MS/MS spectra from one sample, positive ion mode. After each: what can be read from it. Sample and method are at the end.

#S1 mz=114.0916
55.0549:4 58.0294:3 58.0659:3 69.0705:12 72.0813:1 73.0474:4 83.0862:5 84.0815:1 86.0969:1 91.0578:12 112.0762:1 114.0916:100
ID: Likely formula C6H11NO ([M+H]+, ion C6H12NO+). Retention 13.0 min.
Candidates for C6H11NO [M+H]+, with the chance of each: N-Formylpiperidine, O=CN1CCCCC1: 0.37 | Caprolactam, OC1=NCCCCC1: 0.10 | something else: 0.53
Fragment ions: m/z 55.0549 C4H7+ loss of C2H5NO | m/z 58.0294 C2H4NO+ loss of C4H8 | m/z 58.0659 C3H8N+ loss of C3H4O | m/z 69.0705 C5H9+ loss of CH3NO | m/z 72.0813 C4H10N+ loss of C2H2O | m/z 84.0815 C5H10N+ loss of CH2O | m/z 86.0969 C5H12N+ loss of CO | m/z 114.0916 C6H12NO+ precursor

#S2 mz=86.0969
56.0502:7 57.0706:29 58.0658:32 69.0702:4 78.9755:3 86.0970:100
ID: Mass differences fit NH3 to 69.0702, C2H4 to 58.0658. Low-mass fragments fit 69.0702 C5H9+. No formula scored well. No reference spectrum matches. Retention 13.1 min.

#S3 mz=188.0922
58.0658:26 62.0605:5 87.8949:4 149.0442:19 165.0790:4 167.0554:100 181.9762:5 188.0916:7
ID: Likely siloxane background ion. Retention 13.1 min.

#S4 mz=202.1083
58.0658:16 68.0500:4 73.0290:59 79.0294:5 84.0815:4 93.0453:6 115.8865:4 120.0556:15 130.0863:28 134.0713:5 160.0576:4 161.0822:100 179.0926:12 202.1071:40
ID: Tentative composition C10H12N5+. A better scan would help confirm this. Retention 13.1 min.
Fragment ions: m/z 58.0658 C3H8N+ | m/z 79.0294 C4H3N2+ | m/z 93.0453 C5H5N2+ | m/z 120.0556 C6H6N3+ loss of C4H6N2 | m/z 134.0713 C7H8N3+ loss of C3H4N2 | m/z 161.0822 C8H9N4+ loss of C2H3N | m/z 202.1071 C10H12N5+ precursor

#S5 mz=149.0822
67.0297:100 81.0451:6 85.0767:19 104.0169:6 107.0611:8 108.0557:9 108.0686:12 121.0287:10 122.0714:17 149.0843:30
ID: Likely formula C7H8N4 ([M+H]+, ion C7H9N4+). Retention 13.1 min.
Candidates for C7H8N4 [M+H]+, with the chance of each: (2,6-dimethylpyrimidin-4-yl)cyanamide, Cc1cc(NC#N)nc(C)n1: 0.15 | 5,7-dimethyl-[1,2,4]triazolo[1,5-a]pyrimidine, Cc1cc(C)n2ncnc2n1: 0.10 | 5,7-dimethyl-[1,2,4]triazolo[4,3-c]pyrimidine, Cc1cc2nncn2c(C)n1: 0.05 | 5,7-Dimethyl-[1,2,4]triazolo[4,3-a]pyrimidine, Cc1cc(C)n2cnnc2n1: 0.03 | something else: 0.67
Fragment ions: m/z 67.0297 C3H3N2+ loss of C4H6N2 | m/z 81.0451 C4H5N2+ loss of C3H4N2 | m/z 107.0611 C6H7N2+ loss of CH2N2 | m/z 108.0557 C5H6N3+ loss of C2H3N | m/z 108.0686 C6H8N2+• | m/z 122.0714 C6H8N3+ loss of HCN

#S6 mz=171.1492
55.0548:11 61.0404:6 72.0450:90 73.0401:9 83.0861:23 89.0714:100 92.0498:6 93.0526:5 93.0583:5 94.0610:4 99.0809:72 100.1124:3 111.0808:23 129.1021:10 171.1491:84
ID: Tentatively 3-Cyclohexyl-1,1-dimethylurea, CN(C)C(=O)NC1CCCCC1 (C9H18N2O, [M+H]+). Retention 13.1 min.
Candidates for C9H18N2O [M+H]+, with the chance of each: 3-Cyclohexyl-1,1-dimethylurea, CN(C)C(=O)NC1CCCCC1: 0.63 | something else: 0.37
Fragment ions: m/z 55.0548 C4H7+ | m/z 72.0450 C3H6NO+ loss of C6H13N | m/z 73.0401 C2H5N2O+ loss of C7H14 | m/z 83.0861 C6H11+ loss of C3H8N2O | m/z 89.0714 C3H9N2O+ loss of C6H10 | m/z 92.0498 C6H6N+ loss of C3H13NO | m/z 99.0809 C6H11O+ loss of C3H8N2 | m/z 111.0808 C7H11O+ loss of C2H8N2 | m/z 129.1021 C6H13N2O+ loss of C3H6 | m/z 171.1491 C9H19N2O+ precursor

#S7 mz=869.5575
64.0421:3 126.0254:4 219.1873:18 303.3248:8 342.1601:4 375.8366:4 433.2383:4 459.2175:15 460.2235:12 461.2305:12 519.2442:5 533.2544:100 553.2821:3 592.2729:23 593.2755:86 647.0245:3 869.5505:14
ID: Tentative composition C55H73N4O5+. Retention 13.1 min.
Candidates for C55H72N4O5 [M+H]+, with the chance of each: C=Cc1c(C)c2cc3nc(c4c5[nH]c(cc6nc(cc1[nH]2)C(C)=C6CC)c(C)c5C(=O)C4C(=O)OC)C(CCC(=O)OCC=C(C)CCC=C(C)CCCC(C)CCCC(C)C)C3C (in silico): 0.13 | something else: 0.87
Fragment ions: m/z 460.2235 C27H30N3O4+ | m/z 461.2305 C27H31N3O4+• | m/z 533.2544 C33H33N4O3+ | m/z 593.2755 C35H37N4O5+ | m/z 869.5505 C55H73N4O5+ precursor

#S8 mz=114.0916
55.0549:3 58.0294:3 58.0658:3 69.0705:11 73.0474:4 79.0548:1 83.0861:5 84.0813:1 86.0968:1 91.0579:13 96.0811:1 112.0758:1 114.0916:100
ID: Likely formula C6H11NO ([M+H]+, ion C6H12NO+). Retention 13.1 min.

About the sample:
Organism or sample type: Synechococcus elongatus
Mass spectrometer: Q Exactive HF
Preparation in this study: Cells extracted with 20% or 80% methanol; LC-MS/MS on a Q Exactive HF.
Genotype: wild type
Extract: 20% methanol
Strain: PCC 7942
Project: Native metabolomics with CutA (E.coli) and cell extracts
